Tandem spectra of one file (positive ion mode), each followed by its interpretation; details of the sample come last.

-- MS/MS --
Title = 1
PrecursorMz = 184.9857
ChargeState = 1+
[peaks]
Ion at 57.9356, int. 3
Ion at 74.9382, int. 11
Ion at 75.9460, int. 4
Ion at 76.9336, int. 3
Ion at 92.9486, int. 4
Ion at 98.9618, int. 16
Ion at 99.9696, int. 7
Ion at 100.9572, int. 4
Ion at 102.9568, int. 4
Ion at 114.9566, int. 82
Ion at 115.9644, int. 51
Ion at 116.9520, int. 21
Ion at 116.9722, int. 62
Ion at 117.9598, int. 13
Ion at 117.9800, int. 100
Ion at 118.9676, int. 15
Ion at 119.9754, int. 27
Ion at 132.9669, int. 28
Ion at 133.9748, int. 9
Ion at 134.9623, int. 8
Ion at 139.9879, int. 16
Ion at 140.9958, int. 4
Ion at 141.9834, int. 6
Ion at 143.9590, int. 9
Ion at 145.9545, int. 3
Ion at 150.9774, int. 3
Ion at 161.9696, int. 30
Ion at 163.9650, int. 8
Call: Reads as inorganic or metal-containing ion. RT = 499 s

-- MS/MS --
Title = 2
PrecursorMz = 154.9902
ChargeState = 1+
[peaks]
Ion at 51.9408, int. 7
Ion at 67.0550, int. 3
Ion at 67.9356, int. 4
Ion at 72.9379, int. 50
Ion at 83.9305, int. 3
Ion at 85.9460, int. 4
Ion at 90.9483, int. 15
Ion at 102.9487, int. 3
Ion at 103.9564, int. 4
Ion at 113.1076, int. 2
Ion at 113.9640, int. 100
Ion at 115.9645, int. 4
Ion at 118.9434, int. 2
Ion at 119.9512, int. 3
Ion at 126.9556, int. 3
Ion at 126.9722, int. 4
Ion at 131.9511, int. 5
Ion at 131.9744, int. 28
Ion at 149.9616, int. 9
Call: Reads as inorganic or metal-containing ion. RT = 509 s

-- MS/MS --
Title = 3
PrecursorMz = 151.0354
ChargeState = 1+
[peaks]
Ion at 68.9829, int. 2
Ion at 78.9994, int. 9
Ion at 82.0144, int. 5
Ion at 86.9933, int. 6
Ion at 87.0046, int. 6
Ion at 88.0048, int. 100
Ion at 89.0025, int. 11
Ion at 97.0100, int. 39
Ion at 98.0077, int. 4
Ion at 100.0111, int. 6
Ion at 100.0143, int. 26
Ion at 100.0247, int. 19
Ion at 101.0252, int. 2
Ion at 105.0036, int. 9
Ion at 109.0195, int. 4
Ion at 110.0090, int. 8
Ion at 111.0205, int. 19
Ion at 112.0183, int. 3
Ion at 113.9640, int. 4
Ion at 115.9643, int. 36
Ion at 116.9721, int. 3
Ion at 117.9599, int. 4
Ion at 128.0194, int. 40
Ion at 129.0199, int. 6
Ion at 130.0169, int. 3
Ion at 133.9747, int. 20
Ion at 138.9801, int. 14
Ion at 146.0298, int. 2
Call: Likely magnesium adduct ion: MgC5H7N2O2+. This scan alone may not settle the call. RT = 501 s

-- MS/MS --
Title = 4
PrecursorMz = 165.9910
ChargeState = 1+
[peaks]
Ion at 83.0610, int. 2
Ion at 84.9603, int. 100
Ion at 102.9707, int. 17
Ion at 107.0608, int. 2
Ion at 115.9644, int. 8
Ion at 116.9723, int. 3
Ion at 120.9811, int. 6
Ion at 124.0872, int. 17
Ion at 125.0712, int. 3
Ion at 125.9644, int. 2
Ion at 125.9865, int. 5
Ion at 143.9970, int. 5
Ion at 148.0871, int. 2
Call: Reads as inorganic or metal-containing ion. This scan alone may not settle the call. RT = 500 s

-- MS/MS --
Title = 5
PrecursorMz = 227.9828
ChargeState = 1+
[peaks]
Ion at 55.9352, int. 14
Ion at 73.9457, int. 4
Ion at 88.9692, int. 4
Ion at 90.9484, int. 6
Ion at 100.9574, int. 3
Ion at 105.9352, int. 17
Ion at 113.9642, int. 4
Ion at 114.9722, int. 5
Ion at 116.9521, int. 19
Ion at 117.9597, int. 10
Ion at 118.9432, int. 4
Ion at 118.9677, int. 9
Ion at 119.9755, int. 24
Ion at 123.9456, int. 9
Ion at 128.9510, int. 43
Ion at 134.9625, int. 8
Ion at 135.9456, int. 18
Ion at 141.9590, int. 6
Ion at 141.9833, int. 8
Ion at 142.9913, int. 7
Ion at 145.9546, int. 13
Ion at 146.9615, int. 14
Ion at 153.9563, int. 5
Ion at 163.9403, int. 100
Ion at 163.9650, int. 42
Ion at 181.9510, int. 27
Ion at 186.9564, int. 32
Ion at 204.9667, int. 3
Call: Reads as inorganic or metal-containing ion. RT = 507 s

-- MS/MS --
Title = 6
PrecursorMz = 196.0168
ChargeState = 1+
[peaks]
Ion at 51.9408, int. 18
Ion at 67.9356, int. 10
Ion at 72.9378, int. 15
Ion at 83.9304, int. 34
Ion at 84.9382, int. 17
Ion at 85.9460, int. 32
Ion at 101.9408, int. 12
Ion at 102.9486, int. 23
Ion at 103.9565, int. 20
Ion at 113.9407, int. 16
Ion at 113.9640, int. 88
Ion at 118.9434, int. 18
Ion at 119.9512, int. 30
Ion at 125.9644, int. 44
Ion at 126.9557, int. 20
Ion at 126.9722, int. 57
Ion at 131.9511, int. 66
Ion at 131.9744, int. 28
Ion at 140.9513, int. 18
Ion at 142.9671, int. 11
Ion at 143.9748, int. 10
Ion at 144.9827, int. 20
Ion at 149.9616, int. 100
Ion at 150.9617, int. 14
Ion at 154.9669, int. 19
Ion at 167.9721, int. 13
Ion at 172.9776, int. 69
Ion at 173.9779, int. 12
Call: Reads as inorganic or metal-containing ion. RT = 509 s

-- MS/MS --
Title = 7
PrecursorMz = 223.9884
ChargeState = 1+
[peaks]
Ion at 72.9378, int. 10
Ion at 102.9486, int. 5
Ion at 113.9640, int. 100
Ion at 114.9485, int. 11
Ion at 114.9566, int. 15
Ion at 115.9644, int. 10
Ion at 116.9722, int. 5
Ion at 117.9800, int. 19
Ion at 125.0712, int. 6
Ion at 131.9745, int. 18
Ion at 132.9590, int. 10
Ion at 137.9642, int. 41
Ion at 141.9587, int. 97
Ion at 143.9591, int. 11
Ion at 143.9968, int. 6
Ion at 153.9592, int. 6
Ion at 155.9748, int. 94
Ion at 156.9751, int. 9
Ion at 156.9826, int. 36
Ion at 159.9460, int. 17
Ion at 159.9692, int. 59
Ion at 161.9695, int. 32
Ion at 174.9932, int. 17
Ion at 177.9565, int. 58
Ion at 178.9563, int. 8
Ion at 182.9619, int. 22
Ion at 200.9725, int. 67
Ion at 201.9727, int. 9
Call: Reads as inorganic or metal-containing ion. RT = 507 s

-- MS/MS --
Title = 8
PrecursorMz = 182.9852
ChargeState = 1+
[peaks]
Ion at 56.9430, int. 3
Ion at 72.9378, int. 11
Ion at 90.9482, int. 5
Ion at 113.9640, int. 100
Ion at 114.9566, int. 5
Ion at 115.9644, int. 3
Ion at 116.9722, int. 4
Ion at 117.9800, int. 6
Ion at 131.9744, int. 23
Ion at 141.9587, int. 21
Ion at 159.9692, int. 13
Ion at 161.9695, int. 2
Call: Reads as inorganic or metal-containing ion. RT = 506 s

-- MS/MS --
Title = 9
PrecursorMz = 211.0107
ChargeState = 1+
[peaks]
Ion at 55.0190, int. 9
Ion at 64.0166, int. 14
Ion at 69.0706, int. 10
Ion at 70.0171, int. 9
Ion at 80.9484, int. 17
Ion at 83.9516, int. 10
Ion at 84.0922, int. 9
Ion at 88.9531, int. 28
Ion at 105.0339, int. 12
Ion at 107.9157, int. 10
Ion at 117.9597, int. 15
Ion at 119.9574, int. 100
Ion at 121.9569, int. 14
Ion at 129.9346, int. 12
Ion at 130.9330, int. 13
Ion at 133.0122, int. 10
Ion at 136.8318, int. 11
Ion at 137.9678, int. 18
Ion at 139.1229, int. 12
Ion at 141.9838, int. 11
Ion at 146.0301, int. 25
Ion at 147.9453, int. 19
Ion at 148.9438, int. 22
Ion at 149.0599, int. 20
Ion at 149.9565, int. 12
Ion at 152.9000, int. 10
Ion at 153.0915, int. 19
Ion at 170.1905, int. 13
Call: Reads as inorganic or metal-containing ion. RT = 501 s

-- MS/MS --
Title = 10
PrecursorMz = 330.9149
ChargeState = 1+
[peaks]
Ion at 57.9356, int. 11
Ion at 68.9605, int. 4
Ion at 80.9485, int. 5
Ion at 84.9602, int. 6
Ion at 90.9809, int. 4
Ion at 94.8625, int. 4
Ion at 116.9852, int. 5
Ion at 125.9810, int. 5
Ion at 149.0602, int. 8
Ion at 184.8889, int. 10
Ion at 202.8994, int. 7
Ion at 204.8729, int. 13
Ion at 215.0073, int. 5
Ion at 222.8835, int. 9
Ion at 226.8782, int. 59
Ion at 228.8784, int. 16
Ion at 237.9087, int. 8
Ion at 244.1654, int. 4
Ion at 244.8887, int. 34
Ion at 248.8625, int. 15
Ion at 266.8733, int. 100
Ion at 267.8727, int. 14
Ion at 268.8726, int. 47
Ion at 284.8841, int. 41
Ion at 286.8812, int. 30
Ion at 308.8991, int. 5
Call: Reads as inorganic or metal-containing ion. RT = 502 s

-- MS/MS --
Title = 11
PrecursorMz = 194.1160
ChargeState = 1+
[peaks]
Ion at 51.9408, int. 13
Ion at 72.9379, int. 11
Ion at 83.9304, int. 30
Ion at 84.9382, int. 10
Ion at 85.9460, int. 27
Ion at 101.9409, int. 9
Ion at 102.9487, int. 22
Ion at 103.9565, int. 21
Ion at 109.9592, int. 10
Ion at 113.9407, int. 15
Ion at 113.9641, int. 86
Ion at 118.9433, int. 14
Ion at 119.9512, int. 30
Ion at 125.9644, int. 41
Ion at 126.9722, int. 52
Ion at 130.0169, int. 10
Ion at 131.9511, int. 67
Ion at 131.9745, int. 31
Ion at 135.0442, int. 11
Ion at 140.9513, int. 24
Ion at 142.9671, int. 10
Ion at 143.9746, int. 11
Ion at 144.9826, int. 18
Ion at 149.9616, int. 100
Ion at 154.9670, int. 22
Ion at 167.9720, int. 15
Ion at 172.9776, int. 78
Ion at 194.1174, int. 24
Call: Reads as inorganic or metal-containing ion. RT = 510 s

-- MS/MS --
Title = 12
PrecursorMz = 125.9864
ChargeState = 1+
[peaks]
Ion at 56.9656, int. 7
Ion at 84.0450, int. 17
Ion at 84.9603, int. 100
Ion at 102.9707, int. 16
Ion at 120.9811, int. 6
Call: Likely calcium adduct ion: CaC3H4NO2+. RT = 502 s

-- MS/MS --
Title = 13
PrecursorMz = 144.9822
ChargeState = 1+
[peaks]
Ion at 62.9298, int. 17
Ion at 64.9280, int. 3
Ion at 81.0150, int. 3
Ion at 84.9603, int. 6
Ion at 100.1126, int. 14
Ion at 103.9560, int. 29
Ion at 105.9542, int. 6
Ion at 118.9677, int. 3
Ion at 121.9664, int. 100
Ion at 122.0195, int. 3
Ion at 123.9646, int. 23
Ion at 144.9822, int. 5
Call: Reads as inorganic or metal-containing ion. RT = 505 s

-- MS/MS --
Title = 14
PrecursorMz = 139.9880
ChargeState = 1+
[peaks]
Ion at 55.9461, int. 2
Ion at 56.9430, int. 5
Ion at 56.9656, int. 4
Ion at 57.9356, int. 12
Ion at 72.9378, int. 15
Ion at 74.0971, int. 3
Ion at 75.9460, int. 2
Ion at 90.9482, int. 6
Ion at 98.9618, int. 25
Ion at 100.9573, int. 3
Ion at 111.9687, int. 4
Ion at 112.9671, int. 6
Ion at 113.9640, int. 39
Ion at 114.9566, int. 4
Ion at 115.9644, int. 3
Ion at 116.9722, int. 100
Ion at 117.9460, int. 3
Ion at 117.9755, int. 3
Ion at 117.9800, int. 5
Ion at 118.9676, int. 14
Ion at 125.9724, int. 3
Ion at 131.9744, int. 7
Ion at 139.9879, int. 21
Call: Reads as inorganic or metal-containing ion. RT = 501 s

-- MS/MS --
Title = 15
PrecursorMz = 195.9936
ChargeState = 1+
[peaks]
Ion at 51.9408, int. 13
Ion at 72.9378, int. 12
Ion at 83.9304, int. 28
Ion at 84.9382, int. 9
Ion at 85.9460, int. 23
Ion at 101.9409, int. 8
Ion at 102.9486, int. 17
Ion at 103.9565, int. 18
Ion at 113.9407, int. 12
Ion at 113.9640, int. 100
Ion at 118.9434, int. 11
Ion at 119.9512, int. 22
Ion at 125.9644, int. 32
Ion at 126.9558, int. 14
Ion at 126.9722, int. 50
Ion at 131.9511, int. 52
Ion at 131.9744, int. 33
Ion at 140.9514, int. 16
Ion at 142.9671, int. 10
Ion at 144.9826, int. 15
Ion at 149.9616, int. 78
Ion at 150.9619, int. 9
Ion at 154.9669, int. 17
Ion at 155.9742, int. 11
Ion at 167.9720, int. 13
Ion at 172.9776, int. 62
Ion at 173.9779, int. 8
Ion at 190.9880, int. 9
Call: Reads as inorganic or metal-containing ion. RT = 510 s

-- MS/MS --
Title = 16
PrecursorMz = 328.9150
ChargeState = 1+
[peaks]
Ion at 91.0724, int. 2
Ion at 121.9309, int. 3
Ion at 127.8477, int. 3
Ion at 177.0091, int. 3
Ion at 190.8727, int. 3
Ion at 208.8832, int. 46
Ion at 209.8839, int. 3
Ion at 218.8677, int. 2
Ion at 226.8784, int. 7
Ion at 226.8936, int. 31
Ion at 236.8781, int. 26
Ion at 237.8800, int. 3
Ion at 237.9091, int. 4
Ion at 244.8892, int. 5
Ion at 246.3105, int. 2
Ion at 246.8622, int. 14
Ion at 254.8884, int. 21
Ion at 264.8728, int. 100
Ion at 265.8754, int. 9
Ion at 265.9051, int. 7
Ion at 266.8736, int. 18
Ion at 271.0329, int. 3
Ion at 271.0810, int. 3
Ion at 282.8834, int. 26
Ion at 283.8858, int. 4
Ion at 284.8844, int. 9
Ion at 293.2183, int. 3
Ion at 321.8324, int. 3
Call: Reads as inorganic or metal-containing ion. RT = 510 s

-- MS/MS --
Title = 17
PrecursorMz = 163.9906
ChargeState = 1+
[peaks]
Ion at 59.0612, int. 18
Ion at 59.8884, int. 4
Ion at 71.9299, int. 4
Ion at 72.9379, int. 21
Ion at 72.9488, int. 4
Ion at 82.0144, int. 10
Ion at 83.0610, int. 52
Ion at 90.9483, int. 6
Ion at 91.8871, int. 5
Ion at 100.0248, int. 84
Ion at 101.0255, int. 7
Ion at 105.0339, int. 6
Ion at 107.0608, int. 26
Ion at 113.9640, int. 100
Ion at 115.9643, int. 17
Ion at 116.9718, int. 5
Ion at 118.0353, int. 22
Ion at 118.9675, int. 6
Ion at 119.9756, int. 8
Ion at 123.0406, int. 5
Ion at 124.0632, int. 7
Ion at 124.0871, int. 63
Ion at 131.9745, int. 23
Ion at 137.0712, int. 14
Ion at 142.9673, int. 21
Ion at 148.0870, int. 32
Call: Likely iron adduct ion: FeC5H6N3+. RT = 505 s

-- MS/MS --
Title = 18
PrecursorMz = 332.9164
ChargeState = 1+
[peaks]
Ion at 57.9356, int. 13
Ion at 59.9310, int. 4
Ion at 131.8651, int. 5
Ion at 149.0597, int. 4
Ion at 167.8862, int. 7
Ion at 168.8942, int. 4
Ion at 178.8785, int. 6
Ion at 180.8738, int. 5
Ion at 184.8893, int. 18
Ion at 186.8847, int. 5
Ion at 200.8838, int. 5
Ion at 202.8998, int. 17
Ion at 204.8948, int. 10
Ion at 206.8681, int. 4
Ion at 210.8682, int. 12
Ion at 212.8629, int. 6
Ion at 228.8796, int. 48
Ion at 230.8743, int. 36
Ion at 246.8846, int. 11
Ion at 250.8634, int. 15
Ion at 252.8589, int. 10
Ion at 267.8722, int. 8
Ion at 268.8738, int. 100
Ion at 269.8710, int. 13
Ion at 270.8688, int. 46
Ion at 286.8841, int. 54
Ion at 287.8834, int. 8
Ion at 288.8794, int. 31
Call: Reads as inorganic or metal-containing ion. RT = 499 s

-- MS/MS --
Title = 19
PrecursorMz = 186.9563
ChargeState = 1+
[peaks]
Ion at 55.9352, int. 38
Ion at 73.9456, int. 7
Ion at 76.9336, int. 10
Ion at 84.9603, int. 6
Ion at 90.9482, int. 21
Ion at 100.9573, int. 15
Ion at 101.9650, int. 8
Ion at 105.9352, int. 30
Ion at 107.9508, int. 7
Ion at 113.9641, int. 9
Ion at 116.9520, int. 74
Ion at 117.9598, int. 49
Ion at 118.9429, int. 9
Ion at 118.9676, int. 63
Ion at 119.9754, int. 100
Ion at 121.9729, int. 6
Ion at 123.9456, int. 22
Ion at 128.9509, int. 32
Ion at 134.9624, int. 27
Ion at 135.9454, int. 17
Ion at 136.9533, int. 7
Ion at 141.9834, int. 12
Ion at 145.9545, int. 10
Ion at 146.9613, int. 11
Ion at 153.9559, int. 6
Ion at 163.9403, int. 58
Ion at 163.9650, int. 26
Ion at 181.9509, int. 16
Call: Reads as inorganic or metal-containing ion. RT = 505 s

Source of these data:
Instrument: Q Exactive
Study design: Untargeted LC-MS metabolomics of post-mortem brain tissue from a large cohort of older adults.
This injection: run type: blank
Dataset: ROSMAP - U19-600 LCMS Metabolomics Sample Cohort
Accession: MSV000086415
